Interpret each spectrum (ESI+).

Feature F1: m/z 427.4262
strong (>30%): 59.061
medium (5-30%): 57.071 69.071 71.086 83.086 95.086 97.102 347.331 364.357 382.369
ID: Neutral losses: C2H7N to 382.369. Low-mass fragments fit 97.102 C7H13+, 95.086 C7H11+, 83.086 C6H11+, 71.086 C5H11+, 69.071 C5H9+, 59.061 C2H7N2+, 57.071 C4H9+. Tentative formulas, best first: C26H55N2O2+ 0.24. RT 3.1 min.

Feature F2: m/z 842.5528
strong (>30%): 184.073
medium (5-30%): 86.097 [C5H12N+] 125.000 185.077
weak (<5%): 60.082 104.107
ID: Ion formula probably C43H82NNaO11P+. Another ion of the same compound would help confirm this. Estimated probability 0.55. RT 3.8 min.

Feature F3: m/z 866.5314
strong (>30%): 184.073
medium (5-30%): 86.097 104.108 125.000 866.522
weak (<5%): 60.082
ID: Low-mass fragments fit 104.108 C5H14NO+, 86.097 C5H12N+. RT 2.9 min.

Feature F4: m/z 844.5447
strong (>30%): 184.073
medium (5-30%): 86.097 [C5H12N+] 125.000 844.547 [C46H80NNaO9P+ (precursor)]
weak (<5%): 60.082
ID: Ion formula probably C46H80NNaO9P+. Estimated probability 0.64. RT 2.7 min.

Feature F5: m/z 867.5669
strong (>30%): 184.073
medium (5-30%): 86.097 [C5H12N+] 125.000 [C2H6O4P+]
weak (<5%): 104.107 185.077
ID: Ion formula probably C50H80N2O8P+. Estimated probability 0.59. RT 3.0 min.
Possible structures for C50H76NO8P [M+NH4]+ (probability): CCCCCCCCCCCCCCCC(=O)OCC(COP(=O)([O-])OCC[N+](C)(C)C)OC(=O)CCCCCCCCCc1ccc2ccc3cccc4ccc1c2c34 (0.43); something else (0.57)

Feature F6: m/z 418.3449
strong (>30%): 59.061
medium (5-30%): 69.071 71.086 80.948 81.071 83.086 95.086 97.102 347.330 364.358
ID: Low-mass fragments fit 97.102 C7H13+, 95.086 C7H11+, 83.086 C6H11+, 81.071 C6H9+, 71.086 C5H11+, 69.071 C5H9+, 59.061 C2H7N2+. RT 2.7 min.

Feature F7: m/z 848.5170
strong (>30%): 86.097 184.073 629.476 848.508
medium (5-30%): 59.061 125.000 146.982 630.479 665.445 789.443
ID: Low-mass fragments fit 86.097 C5H12N+, 59.061 C2H7N2+. RT 3.9 min.

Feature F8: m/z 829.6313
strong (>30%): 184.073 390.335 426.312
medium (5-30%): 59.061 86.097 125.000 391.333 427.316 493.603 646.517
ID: Low-mass fragments fit 86.097 C5H12N+, 59.061 C2H7N2+. RT 3.3 min.

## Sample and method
Source: Homo sapiens
Preparation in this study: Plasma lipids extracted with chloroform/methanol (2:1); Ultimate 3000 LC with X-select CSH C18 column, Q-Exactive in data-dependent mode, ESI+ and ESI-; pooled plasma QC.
Extract: chloroform/methanol (2:1)
Material: plasma
Study: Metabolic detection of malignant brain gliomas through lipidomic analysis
